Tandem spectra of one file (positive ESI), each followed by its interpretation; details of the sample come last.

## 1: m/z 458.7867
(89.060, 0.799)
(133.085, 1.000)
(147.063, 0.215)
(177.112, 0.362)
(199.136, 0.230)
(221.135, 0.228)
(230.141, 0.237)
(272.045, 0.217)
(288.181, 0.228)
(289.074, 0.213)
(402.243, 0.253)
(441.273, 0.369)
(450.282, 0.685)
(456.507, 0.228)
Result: Fragments with one fitting formula: 89.060 C4H9O2+. Possible markers: 89.060 (polyethylene glycol unit). Retention time: 202 s.

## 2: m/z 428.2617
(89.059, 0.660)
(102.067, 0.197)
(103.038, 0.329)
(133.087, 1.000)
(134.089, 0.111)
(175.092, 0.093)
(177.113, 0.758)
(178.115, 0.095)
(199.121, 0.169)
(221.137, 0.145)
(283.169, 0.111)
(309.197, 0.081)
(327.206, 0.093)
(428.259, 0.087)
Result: Fragments with one fitting formula: 103.038 C4H7O3+, 89.059 C4H9O2+. Possible markers: 89.059 (polyethylene glycol unit). Retention time: 197 s.

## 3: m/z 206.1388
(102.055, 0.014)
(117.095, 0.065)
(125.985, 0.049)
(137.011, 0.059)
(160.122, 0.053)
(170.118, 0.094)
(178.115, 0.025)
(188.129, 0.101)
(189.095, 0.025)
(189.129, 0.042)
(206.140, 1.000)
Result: Neutral losses: H2O to 188.129, 2 H2O to 170.118. Fragments: 188.129 C9H18NO3+, 170.118 C9H16NO2+, 102.055 C4H8NO2+. [M+H]+ of C9H19NO4; best candidate, uncertain: Dexpanthenol, CC(C)(CO)C(O)C(=O)NCCCO. Retention time: 200 s.

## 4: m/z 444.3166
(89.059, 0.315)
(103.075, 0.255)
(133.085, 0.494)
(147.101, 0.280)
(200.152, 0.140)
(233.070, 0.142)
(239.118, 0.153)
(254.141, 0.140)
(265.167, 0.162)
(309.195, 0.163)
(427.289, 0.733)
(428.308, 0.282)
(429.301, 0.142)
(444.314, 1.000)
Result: Neutral losses: NH3 to 427.289. Fragments with one fitting formula: 89.059 C4H9O2+. Possible markers: 89.059 (polyethylene glycol unit). Retention time: 199 s.

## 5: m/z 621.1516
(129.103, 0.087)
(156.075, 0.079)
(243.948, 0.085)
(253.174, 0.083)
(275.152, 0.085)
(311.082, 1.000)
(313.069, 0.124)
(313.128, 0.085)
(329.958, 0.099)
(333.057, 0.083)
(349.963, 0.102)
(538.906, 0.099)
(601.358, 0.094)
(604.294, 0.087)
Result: The ion at 311.082 would be the monomer if this is a proton-bound dimer. Retention time: 208 s.

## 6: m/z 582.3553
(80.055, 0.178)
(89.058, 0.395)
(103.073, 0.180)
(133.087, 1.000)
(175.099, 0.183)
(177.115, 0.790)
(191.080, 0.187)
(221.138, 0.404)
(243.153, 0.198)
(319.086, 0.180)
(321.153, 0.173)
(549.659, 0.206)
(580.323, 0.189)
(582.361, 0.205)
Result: Fragments with one fitting formula: 89.058 C4H9O2+. Possible markers: 89.058 (polyethylene glycol unit). Formula candidates: C31H53NO7P+ (78% of fragment height). Retention time: 214 s.

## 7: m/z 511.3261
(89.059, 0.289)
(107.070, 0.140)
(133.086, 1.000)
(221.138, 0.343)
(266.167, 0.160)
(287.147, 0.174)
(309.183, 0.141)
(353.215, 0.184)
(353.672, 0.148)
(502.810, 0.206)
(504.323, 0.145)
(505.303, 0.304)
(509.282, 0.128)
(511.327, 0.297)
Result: Fragments with one fitting formula: 107.070 C4H11O3+, 89.059 C4H9O2+. Possible markers: 89.059 (polyethylene glycol unit). Retention time: 206 s.

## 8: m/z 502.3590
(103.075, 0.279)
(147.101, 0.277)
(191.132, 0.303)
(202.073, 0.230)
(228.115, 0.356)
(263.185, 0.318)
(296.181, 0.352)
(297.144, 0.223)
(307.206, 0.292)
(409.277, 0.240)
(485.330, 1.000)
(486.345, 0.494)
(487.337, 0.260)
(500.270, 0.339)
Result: Neutral losses: NH3 to 485.330. Retention time: 216 s.

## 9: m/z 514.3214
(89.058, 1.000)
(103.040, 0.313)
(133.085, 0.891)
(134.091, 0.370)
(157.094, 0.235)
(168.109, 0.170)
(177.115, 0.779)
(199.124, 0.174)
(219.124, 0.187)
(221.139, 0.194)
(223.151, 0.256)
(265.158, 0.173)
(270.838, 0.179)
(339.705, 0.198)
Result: Tentative composition C23H48NO11+. Retention time: 227 s.
Chance of each structure: 20% C#CCOCCOCCOCCOCCOCCOCCOCCOCCOCCOCCO as [M+NH4]+ | 3% CC(C)(C)OC(=O)NCCOCCOCCOCCOCCOCCOCCOCCOCCO as [M+H]+ | 77% not listed

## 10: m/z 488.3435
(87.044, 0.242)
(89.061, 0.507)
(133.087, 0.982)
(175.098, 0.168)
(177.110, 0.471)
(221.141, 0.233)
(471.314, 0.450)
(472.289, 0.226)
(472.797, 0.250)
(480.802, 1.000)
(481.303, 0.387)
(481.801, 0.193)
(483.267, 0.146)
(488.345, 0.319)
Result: Neutral losses: NH3 to 471.314. Fragments with one fitting formula: 89.061 C4H9O2+, 87.044 C4H7O2+. Possible markers: 89.061 (polyethylene glycol unit). Retention time: 202 s.

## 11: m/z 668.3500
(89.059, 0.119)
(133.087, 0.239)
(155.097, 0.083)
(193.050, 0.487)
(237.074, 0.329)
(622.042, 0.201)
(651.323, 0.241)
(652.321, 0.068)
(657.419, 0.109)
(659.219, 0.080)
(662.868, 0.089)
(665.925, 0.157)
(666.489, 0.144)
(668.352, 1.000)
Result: Neutral losses: NH3 to 651.323. Likely formula C30H50O15 ([M+NH4]+, ion C30H54NO15+). This scan alone may not settle the call. Retention time: 218 s.

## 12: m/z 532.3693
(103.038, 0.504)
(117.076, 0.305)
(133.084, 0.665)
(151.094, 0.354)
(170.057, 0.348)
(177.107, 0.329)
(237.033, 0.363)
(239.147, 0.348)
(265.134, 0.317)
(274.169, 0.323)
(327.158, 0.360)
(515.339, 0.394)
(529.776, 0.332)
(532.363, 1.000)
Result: Neutral losses: NH3 to 515.339. Tentative composition C24H54NO11+. This scan alone may not settle the call. Retention time: 209 s.

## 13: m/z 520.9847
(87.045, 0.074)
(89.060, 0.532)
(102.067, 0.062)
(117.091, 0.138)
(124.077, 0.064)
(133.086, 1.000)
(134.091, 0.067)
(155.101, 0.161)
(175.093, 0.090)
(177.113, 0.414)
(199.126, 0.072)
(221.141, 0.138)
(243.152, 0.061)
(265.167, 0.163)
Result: Fragments with one fitting formula: 124.077 C7H10NO+, 89.060 C4H9O2+, 87.045 C4H7O2+. Possible markers: 89.060 (polyethylene glycol unit). Retention time: 228 s.

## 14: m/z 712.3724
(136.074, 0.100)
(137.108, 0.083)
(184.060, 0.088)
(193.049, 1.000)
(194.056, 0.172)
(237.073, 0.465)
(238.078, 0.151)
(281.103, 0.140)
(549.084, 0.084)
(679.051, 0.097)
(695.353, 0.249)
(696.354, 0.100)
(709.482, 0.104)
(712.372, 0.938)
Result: Likely formula C32H54O16 ([M+NH4]+, ion C32H58NO16+). This scan alone may not settle the call. Retention time: 220 s.

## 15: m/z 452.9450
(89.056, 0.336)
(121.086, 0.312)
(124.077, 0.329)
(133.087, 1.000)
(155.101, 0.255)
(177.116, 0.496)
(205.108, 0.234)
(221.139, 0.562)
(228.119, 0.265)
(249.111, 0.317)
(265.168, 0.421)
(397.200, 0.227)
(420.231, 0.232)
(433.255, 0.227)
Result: Formula candidates: C12H17BrCl2KN4O3+ (46% of fragment height). Retention time: 222 s.

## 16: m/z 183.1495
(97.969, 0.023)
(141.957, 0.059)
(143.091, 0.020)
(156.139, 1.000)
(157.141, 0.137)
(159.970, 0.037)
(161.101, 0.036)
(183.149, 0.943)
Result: Neutral losses: HCN to 156.139. Likely formula C10H18N2O ([M+H]+, ion C10H19N2O+). This scan alone may not settle the call. Retention time: 198 s.

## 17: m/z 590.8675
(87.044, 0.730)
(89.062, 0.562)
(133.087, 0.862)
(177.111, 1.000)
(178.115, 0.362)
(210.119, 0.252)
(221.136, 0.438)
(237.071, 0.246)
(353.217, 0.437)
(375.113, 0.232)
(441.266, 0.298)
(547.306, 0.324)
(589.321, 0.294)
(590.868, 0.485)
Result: Fragments with one fitting formula: 89.062 C4H9O2+, 87.044 C4H7O2+. Possible markers: 89.062 (polyethylene glycol unit). Retention time: 214 s.

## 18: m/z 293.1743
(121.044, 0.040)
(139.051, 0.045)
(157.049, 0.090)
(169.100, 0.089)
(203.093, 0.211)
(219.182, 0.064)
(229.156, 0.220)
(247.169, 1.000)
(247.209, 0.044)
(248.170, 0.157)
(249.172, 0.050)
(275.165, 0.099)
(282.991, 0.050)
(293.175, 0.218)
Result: Neutral losses: CH2O2 to 247.169, CH2O2 + H2O to 229.156. Likely formula C17H24O4 ([M+H]+, ion C17H25O4+). Retention time: 229 s.

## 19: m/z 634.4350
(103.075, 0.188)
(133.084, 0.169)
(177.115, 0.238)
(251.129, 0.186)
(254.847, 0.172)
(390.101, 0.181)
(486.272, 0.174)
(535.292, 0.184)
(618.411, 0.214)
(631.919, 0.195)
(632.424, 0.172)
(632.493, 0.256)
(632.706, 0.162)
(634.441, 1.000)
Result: Tentative composition C29H64NO13+. This spectrum alone may not be enough to confirm it. Retention time: 227 s.

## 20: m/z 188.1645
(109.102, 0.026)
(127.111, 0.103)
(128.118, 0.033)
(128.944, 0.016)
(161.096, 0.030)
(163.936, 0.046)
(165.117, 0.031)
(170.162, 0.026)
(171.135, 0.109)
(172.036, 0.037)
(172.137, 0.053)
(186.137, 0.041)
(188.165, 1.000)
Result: Tentative composition C10H22NO2+. Retention time: 221 s.

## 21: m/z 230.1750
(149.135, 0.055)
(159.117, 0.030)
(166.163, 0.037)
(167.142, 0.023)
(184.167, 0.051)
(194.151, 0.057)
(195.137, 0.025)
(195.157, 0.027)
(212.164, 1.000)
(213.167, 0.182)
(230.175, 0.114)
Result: Neutral losses: H2O to 212.164. Likely formula C12H23NO3 ([M+H]+, ion C12H24NO3+). This scan alone may not settle the call. Retention time: 222 s.

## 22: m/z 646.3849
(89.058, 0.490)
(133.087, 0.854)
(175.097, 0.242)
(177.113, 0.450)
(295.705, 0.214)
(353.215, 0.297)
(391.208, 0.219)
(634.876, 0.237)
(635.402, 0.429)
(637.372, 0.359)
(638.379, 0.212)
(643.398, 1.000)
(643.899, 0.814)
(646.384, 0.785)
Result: Tentative composition C32H56NO12+. This spectrum alone may not be enough to confirm it. Retention time: 217 s.

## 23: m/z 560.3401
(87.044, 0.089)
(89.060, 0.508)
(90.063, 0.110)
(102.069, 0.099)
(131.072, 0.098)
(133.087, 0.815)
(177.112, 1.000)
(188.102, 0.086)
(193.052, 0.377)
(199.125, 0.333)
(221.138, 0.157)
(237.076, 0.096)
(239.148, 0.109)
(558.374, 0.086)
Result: Fragments with one fitting formula: 89.060 C4H9O2+, 87.044 C4H7O2+. Possible markers: 89.060 (polyethylene glycol unit). Retention time: 211 s.

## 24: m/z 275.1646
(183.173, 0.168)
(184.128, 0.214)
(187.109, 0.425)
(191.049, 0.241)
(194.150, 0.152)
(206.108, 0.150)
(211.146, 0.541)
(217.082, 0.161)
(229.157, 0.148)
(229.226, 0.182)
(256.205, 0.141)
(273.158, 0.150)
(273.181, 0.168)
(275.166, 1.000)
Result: Tentative composition C17H23O3+. This scan alone may not settle the call. Retention time: 226 s.

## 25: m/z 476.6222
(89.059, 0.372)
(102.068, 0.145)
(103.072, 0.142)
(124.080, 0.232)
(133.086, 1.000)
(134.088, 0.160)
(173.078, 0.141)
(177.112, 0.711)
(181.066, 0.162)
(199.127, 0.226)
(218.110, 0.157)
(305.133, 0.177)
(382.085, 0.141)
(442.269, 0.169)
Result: Fragments with one fitting formula: 89.059 C4H9O2+. Possible markers: 89.059 (polyethylene glycol unit). Retention time: 224 s.

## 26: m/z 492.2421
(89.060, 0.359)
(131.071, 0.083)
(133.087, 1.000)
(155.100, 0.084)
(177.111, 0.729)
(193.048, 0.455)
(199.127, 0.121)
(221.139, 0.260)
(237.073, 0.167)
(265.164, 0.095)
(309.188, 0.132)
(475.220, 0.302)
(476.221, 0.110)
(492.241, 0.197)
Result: Tentative composition C22H38NO11+. Retention time: 204 s.
Chance of each structure for C22H34O11 [M+NH4]+: 12% O=C(O)c1ccccc1C(=O)OCCOCCOCCOCCOCCOCCOCCO (in silico) | 88% not listed

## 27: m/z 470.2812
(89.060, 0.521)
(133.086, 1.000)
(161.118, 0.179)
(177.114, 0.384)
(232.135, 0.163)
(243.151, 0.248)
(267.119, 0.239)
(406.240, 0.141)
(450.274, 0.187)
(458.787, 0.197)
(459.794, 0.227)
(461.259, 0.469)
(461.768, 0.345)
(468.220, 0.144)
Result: Neutral losses: HF to 450.274. Fragments with one fitting formula: 89.060 C4H9O2+. Possible markers: 89.060 (polyethylene glycol unit). Retention time: 201 s.

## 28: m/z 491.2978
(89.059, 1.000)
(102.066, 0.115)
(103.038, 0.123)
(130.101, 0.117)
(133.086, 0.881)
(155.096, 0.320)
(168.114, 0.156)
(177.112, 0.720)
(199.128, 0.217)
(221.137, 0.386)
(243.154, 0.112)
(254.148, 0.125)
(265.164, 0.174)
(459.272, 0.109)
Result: Neutral losses: CH4O to 459.272. Fragments with one fitting formula: 103.038 C4H7O3+, 89.059 C4H9O2+. Possible markers: 89.059 (polyethylene glycol unit). Retention time: 225 s.

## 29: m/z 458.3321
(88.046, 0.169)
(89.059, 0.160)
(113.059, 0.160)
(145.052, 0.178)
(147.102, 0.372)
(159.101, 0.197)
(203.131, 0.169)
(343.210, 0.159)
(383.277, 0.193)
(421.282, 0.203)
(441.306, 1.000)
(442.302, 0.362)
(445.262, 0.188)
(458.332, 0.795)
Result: Neutral losses: NH3 to 441.306. Fragments with one fitting formula: 89.059 C4H9O2+. Possible markers: 89.059 (polyethylene glycol unit). Retention time: 212 s.

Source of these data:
Organism: Homo sapiens
MS platform: maXis
Preparation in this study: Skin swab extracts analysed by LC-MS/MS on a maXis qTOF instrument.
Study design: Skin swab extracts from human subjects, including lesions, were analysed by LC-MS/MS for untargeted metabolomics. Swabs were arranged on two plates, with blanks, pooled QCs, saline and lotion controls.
Material: skin swab extract
Project: skin swabs
Repository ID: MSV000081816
